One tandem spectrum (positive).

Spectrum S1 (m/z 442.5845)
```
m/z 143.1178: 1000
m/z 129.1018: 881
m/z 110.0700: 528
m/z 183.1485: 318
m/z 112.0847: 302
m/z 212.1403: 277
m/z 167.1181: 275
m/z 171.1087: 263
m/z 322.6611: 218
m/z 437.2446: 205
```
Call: By mass alone: 167.1181 C9H15N2O+, 143.1178 C7H15N2O+. RT 3.4 min.

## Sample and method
Source: Mus musculus
Instrument: maXis
Preparation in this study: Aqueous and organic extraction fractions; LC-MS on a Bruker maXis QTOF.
Extract: aqueous
Study: Mouse dataset
